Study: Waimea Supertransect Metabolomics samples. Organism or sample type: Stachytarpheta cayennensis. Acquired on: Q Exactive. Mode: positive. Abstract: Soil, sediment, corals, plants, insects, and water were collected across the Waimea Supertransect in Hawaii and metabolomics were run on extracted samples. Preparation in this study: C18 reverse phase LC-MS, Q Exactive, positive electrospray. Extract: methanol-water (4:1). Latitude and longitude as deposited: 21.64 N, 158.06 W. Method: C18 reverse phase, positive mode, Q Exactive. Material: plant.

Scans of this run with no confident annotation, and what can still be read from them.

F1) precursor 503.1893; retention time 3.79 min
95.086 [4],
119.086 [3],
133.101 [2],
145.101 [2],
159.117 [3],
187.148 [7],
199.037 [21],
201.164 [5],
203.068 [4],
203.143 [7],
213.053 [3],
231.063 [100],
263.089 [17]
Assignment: Ion formula probably C24H32NaO10+. Confidence 0.80.
Peak assignments: m/z 263.089 C12H16NaO5+; m/z 231.063 C11H12NaO4+; m/z 203.143 C14H19O+; m/z 201.164 C15H21+; m/z 199.037 C10H8NaO3+; m/z 187.148 C14H19+

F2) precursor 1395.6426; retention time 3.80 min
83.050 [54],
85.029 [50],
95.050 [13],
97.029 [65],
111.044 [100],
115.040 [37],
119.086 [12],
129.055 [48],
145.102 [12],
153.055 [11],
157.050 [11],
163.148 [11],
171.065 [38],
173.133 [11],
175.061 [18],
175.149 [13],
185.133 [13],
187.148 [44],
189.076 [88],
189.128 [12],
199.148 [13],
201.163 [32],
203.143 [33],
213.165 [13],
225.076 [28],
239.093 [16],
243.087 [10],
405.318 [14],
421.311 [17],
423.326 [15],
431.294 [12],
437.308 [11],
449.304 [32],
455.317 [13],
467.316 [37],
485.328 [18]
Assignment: Small ions: 173.133 C13H17+, 163.148 C12H19+, 153.055 C8H9O3+, 145.102 C11H13+, 129.055 C6H9O3+, 119.086 C9H11+, 115.040 C5H7O3+, 111.044 C6H7O2+, 97.029 C5H5O2+, 85.029 C4H5O2+, 83.050 C5H7O+.

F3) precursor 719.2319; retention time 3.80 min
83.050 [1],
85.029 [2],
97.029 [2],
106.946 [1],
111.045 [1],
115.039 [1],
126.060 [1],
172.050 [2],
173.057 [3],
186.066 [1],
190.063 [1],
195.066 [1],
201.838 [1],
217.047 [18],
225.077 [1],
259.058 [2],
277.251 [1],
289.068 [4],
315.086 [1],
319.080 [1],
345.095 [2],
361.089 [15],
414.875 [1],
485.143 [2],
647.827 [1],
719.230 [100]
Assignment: [M+Na]+ of C36H40O14; a weak lead is Pinoresinol-4'-o-[6'-o-(e)-feruloyl]-beta-glucopyranoside, COc1cc(C=CC(=O)OCC2OC(Oc3ccc(C4OCC5C(c6ccc(O)c(OC)c6)OCC45)cc3OC)C(O)C(O)C2O)ccc1O or something close to it. Confidence 0.52.
Peak assignments: m/z 719.230 C36H40NaO14+ precursor; m/z 485.143 C23H26NaO10+; m/z 361.089 C16H18NaO8+; m/z 345.095 C16H18NaO7+; m/z 319.080 C14H16NaO7+; m/z 289.068 C13H14NaO6+; m/z 259.058 C12H12NaO5+; m/z 217.047 C10H10NaO4+; m/z 195.066 C10H11O4+; m/z 173.057 C9H10NaO2+; m/z 115.039 C5H7O3+; m/z 111.045 C6H7O2+; m/z 97.029 C5H5O2+; m/z 85.029 C4H5O2+
Candidates for C36H40O14 [M+Na]+, with the chance of each: 15% Pinoresinol-4'-o-[6'-o-(e)-feruloyl]-beta-glucopyranoside, COc1cc(C=CC(=O)OCC2OC(Oc3ccc(C4OCC5C(c6ccc(O)c(OC)c6)OCC45)cc3OC)C(O)C(O)C2O)ccc1O; 85% none of these

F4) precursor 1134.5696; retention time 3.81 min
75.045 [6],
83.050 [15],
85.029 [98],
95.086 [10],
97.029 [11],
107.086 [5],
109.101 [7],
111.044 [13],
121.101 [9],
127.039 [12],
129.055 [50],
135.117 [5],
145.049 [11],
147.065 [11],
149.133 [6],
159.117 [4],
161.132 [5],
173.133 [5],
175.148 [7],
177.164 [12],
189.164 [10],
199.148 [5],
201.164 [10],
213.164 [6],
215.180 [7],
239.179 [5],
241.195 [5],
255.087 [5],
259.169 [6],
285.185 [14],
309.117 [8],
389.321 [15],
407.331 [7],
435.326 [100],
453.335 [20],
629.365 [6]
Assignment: Ion C54H88NO24+, likely [M+NH4]+ of C54H84O24; structure open. Confidence 0.87.
Peak assignments: m/z 435.326 C30H43O2+; m/z 407.331 C29H43O+; m/z 389.321 C29H41+; m/z 285.185 C19H25O2+; m/z 259.169 C17H23O2+; m/z 255.087 C12H15O6+; m/z 241.195 C18H25+; m/z 215.180 C16H23+; m/z 213.164 C16H21+; m/z 201.164 C15H21+; m/z 199.148 C15H19+; m/z 189.164 C14H21+; m/z 177.164 C13H21+; m/z 175.148 C13H19+; m/z 173.133 C13H17+; m/z 161.132 C12H17+; m/z 159.117 C12H15+; m/z 149.133 C11H17+; m/z 147.065 C6H11O4+; m/z 145.049 C6H9O4+; m/z 135.117 C10H15+; m/z 129.055 C6H9O3+; m/z 127.039 C6H7O3+; m/z 121.101 C9H13+; m/z 111.044 C6H7O2+; m/z 109.101 C8H13+; m/z 107.086 C8H11+; m/z 97.029 C5H5O2+; m/z 95.086 C7H11+; m/z 85.029 C4H5O2+; m/z 83.050 C5H7O+; m/z 75.045 C3H7O2+

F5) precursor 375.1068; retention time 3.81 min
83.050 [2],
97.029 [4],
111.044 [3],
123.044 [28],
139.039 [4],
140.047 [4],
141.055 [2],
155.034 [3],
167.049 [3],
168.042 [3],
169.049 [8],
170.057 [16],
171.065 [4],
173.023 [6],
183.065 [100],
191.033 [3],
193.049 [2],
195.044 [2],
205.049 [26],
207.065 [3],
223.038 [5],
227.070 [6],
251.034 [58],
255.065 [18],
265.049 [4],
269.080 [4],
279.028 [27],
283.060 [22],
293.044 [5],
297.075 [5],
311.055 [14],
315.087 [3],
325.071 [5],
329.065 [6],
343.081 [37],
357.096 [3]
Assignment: Ion C19H19O8+, likely [M+H]+ of C19H18O8; structure open. Confidence 0.77.
Peak assignments: m/z 343.081 C18H15O7+ loss of CH4O; m/z 325.071 C18H13O6+ loss of CH6O2; m/z 311.055 C17H11O6+ loss of C2H8O2; m/z 293.044 C17H9O5+ loss of C2H10O3; m/z 283.060 C16H11O5+ loss of C3H8O3; m/z 265.049 C16H9O4+; m/z 255.065 C15H11O4+; m/z 227.070 C14H11O3+; m/z 205.049 C11H9O4+; m/z 183.065 C9H11O4+; m/z 171.065 C8H11O4+; m/z 170.057 C8H10O4+•; m/z 169.049 C8H9O4+; m/z 123.044 C7H7O2+

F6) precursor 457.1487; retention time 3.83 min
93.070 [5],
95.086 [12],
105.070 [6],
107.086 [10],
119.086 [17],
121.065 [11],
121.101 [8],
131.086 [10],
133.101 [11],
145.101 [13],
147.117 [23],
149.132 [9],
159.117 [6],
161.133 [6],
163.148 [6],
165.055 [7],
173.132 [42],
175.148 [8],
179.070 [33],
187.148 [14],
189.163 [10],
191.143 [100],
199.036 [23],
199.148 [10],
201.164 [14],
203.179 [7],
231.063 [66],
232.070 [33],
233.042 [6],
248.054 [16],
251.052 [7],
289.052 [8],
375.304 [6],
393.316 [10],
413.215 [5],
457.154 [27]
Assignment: Ion C22H26NaO9+, likely [M+Na]+ of C22H26O9; structure open. A better scan would help confirm this. Confidence 0.80.
Peak assignments: m/z 233.042 C10H10NaO5+; m/z 232.070 C11H13NaO4+•; m/z 231.063 C11H12NaO4+; m/z 203.179 C15H23+; m/z 201.164 C15H21+; m/z 199.148 C15H19+; m/z 199.036 C10H8NaO3+; m/z 191.143 C13H19O+; m/z 189.163 C14H21+; m/z 187.148 C14H19+; m/z 179.070 C10H11O3+; m/z 175.148 C13H19+; m/z 173.132 C13H17+; m/z 165.055 C9H9O3+; m/z 163.148 C12H19+; m/z 161.133 C12H17+; m/z 159.117 C12H15+; m/z 149.132 C11H17+; m/z 147.117 C11H15+; m/z 145.101 C11H13+; m/z 133.101 C10H13+; m/z 131.086 C10H11+; m/z 121.101 C9H13+; m/z 121.065 C8H9O+; m/z 119.086 C9H11+; m/z 107.086 C8H11+; m/z 105.070 C8H9+; m/z 95.086 C7H11+; m/z 93.070 C7H9+
Candidates for C22H26O9 [M+Na]+, with the chance of each: 10% COc1cc(C(=O)C(CO)Oc2c(OC)cc(C=CCO)cc2OC)cc(OC)c1O (in silico); 4% COc1cc(C(O)C(CO)Oc2c(OC)cc(C=CCO)cc2OC)cc2c1OCO2 (in silico); 86% none of these

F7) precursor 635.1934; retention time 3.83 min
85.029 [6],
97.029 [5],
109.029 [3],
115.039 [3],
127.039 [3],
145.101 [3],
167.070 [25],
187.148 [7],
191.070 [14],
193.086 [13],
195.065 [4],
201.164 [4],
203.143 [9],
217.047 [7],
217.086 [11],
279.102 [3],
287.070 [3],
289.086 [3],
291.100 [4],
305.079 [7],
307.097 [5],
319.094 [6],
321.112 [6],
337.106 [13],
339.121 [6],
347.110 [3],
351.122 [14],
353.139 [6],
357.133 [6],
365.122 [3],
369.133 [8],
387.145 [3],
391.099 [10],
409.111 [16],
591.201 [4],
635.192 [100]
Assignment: Small ions: 145.101 C11H13+, 115.039 C5H7O3+, 109.029 C6H5O2+, 97.029 C5H5O2+, 85.029 C4H5O2+.

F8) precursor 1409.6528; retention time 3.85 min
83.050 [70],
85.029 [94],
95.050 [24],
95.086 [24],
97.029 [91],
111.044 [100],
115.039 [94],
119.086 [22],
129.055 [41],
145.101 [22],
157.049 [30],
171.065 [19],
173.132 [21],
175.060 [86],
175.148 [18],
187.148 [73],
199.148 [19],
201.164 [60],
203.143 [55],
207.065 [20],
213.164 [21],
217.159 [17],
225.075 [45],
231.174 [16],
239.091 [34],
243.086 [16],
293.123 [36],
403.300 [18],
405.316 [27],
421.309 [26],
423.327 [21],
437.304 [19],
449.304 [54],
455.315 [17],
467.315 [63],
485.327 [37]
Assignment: Small ions: 173.132 C13H17+, 145.101 C11H13+, 129.055 C6H9O3+, 119.086 C9H11+, 115.039 C5H7O3+, 111.044 C6H7O2+, 97.029 C5H5O2+, 95.086 C7H11+, 95.050 C6H7O+, 85.029 C4H5O2+, 83.050 C5H7O+.

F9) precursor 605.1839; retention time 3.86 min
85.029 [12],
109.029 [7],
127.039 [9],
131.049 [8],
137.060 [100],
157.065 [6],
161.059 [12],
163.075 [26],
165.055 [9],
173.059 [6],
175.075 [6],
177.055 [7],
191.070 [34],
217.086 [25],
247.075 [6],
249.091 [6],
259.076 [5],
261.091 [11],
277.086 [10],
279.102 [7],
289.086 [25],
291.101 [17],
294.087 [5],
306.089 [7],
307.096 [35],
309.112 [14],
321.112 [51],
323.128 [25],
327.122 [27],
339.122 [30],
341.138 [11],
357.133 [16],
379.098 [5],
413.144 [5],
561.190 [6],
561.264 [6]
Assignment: Ion C29H33O14+, likely [M+H]+ of C29H32O14; structure open. Confidence 0.83.
Peak assignments: m/z 413.144 C19H25O10+; m/z 357.133 C20H21O6+; m/z 341.138 C20H21O5+; m/z 339.122 C20H19O5+; m/z 327.122 C19H19O5+; m/z 323.128 C20H19O4+; m/z 321.112 C20H17O4+; m/z 309.112 C19H17O4+; m/z 307.096 C19H15O4+; m/z 291.101 C19H15O3+; m/z 289.086 C19H13O3+; m/z 279.102 C18H15O3+; m/z 277.086 C18H13O3+; m/z 261.091 C18H13O2+; m/z 259.076 C18H11O2+; m/z 249.091 C17H13O2+; m/z 247.075 C17H11O2+; m/z 217.086 C13H13O3+; m/z 191.070 C11H11O3+; m/z 177.055 C10H9O3+; m/z 175.075 C11H11O2+; m/z 173.059 C11H9O2+; m/z 165.055 C9H9O3+; m/z 163.075 C10H11O2+; m/z 161.059 C10H9O2+; m/z 157.065 C11H9O+; m/z 137.060 C8H9O2+; m/z 131.049 C9H7O+; m/z 127.039 C6H7O3+; m/z 109.029 C6H5O2+; m/z 85.029 C4H5O2+

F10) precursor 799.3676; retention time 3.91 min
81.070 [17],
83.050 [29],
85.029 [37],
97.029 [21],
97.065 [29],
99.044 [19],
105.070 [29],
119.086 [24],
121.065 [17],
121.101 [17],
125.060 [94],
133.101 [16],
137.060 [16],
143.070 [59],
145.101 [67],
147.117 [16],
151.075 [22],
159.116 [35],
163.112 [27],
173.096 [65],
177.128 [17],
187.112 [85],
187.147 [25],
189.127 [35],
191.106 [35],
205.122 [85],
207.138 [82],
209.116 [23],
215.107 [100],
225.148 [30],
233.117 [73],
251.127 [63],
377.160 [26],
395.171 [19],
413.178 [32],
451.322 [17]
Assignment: Small ions: 147.117 C11H15+, 145.101 C11H13+, 137.060 C8H9O2+, 133.101 C10H13+, 125.060 C7H9O2+, 121.101 C9H13+, 121.065 C8H9O+, 119.086 C9H11+, 105.070 C8H9+, 99.044 C5H7O2+, 97.065 C6H9O+, 97.029 C5H5O2+, 85.029 C4H5O2+, 83.050 C5H7O+, 81.070 C6H9+.

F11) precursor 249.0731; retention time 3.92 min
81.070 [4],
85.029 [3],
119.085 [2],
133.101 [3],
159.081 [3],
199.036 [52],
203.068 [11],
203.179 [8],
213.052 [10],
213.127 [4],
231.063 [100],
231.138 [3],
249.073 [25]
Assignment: [M+Na]+ of C11H14O5; best candidate, uncertain: Genipin, COC(=O)C1=COC(O)C2C(CO)=CCC12. Likely class: Prenol lipids. Confidence 0.57.
Peak assignments: m/z 249.073 C11H14NaO5+ precursor; m/z 231.063 C11H12NaO4+ loss of H2O; m/z 203.068 C10H12NaO3+ loss of CH2O2; m/z 81.070 C6H9+
Candidates for C11H14O5 [M+Na]+, with the chance of each: 57% Genipin, COC(=O)C1=COC(O)C2C(CO)=CCC12; 7% COC(=O)C1=C2CCC(C)=C2C(O)OC1O; 36% none of these

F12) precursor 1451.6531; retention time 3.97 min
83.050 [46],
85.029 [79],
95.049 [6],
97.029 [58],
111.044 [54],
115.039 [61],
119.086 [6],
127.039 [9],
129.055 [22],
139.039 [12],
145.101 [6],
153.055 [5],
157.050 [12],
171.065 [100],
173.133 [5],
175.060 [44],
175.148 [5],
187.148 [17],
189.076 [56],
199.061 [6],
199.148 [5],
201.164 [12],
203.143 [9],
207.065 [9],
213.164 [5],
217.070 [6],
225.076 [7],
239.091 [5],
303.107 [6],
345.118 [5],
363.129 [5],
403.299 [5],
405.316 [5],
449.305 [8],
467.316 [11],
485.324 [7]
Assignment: Small ions: 173.133 C13H17+, 139.039 C7H7O3+, 129.055 C6H9O3+, 127.039 C6H7O3+, 119.086 C9H11+, 115.039 C5H7O3+, 111.044 C6H7O2+, 97.029 C5H5O2+, 95.049 C6H7O+, 85.029 C4H5O2+, 83.050 C5H7O+.

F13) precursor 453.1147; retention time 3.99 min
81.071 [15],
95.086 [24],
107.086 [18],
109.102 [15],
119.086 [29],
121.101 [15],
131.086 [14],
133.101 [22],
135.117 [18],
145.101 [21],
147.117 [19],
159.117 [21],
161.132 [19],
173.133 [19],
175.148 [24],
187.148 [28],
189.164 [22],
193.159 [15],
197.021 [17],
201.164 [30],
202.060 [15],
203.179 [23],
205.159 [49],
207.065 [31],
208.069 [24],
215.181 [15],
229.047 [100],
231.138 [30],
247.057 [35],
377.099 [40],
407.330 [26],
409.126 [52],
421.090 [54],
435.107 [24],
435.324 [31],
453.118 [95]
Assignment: Ion C22H22NaO9+, likely [M+Na]+ of C22H22O9; structure open. Confidence 0.87.
Peak assignments: m/z 453.118 C22H22NaO9+ precursor; m/z 435.107 C22H20NaO8+ loss of H2O; m/z 421.090 C21H18NaO8+ loss of CH4O; m/z 409.126 C21H22NaO7+ loss of CO2; m/z 377.099 C20H18NaO6+ loss of C2H4O3; m/z 247.057 C11H12NaO5+; m/z 231.138 C15H19O2+; m/z 229.047 C11H10NaO4+; m/z 207.065 C11H11O4+; m/z 202.060 C10H11NaO3+•; m/z 197.021 C10H6NaO3+; m/z 187.148 C14H19+; m/z 173.133 C13H17+; m/z 161.132 C12H17+; m/z 159.117 C12H15+; m/z 147.117 C11H15+; m/z 145.101 C11H13+; m/z 135.117 C10H15+; m/z 133.101 C10H13+; m/z 131.086 C10H11+; m/z 121.101 C9H13+; m/z 119.086 C9H11+; m/z 109.102 C8H13+; m/z 107.086 C8H11+; m/z 95.086 C7H11+; m/z 81.071 C6H9+

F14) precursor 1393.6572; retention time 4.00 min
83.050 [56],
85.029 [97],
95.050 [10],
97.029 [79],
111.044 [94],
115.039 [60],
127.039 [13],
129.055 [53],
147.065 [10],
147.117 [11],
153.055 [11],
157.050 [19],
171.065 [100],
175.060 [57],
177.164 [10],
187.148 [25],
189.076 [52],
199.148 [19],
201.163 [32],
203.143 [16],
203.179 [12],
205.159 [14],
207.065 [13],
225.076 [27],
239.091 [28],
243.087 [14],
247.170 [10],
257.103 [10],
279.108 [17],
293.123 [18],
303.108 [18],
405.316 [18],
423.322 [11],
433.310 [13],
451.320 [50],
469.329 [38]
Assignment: Ion formula probably C66H105O31+. Confidence 0.70.
Peak assignments: m/z 451.320 C30H43O3+; m/z 433.310 C30H41O2+; m/z 405.316 C29H41O+; m/z 303.108 C13H19O8+; m/z 293.123 C12H21O8+; m/z 279.108 C11H19O8+; m/z 257.103 C12H17O6+; m/z 247.170 C16H23O2+; m/z 243.087 C11H15O6+; m/z 239.091 C12H15O5+; m/z 225.076 C11H13O5+; m/z 207.065 C11H11O4+; m/z 205.159 C14H21O+; m/z 203.179 C15H23+; m/z 203.143 C14H19O+; m/z 201.163 C15H21+; m/z 199.148 C15H19+; m/z 189.076 C8H13O5+; m/z 187.148 C14H19+; m/z 177.164 C13H21+; m/z 175.060 C7H11O5+; m/z 171.065 C8H11O4+; m/z 157.050 C7H9O4+; m/z 153.055 C8H9O3+; m/z 147.117 C11H15+; m/z 147.065 C6H11O4+; m/z 129.055 C6H9O3+; m/z 127.039 C6H7O3+; m/z 115.039 C5H7O3+; m/z 111.044 C6H7O2+; m/z 97.029 C5H5O2+; m/z 95.050 C6H7O+; m/z 85.029 C4H5O2+; m/z 83.050 C5H7O+

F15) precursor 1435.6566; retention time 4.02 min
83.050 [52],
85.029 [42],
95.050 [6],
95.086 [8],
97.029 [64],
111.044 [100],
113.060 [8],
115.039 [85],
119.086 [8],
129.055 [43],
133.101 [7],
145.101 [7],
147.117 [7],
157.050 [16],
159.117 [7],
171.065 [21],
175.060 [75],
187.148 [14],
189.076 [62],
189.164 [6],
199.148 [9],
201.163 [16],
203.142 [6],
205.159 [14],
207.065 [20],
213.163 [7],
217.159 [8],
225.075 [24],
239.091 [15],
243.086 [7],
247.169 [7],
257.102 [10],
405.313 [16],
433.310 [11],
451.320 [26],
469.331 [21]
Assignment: Small ions: 159.117 C12H15+, 147.117 C11H15+, 145.101 C11H13+, 133.101 C10H13+, 129.055 C6H9O3+, 119.086 C9H11+, 115.039 C5H7O3+, 113.060 C6H9O2+, 111.044 C6H7O2+, 97.029 C5H5O2+, 95.086 C7H11+, 95.050 C6H7O+, 85.029 C4H5O2+, 83.050 C5H7O+.

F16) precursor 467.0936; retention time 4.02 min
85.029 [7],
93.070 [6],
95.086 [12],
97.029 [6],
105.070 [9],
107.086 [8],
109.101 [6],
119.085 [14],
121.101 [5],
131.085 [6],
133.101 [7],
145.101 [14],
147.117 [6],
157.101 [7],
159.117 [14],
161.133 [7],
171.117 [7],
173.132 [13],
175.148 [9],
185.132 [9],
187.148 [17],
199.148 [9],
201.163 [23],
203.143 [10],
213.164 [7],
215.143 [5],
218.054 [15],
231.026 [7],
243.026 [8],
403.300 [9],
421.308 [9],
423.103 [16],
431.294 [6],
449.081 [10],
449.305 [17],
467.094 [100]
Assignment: Ion C22H20NaO10+, likely [M+Na]+ of C22H20O10; structure open. A better scan would help confirm this. Confidence 0.86.
Peak assignments: m/z 467.094 C22H20NaO10+ precursor; m/z 243.026 C11H8NaO5+; m/z 231.026 C10H8NaO5+; m/z 218.054 C10H11NaO4+•; m/z 185.132 C14H17+; m/z 171.117 C13H15+; m/z 159.117 C12H15+; m/z 157.101 C12H13+; m/z 147.117 C11H15+; m/z 145.101 C11H13+; m/z 133.101 C10H13+; m/z 131.085 C10H11+; m/z 121.101 C9H13+; m/z 119.085 C9H11+; m/z 109.101 C8H13+; m/z 107.086 C8H11+; m/z 105.070 C8H9+; m/z 97.029 C5H5O2+; m/z 95.086 C7H11+; m/z 93.070 C7H9+; m/z 85.029 C4H5O2+
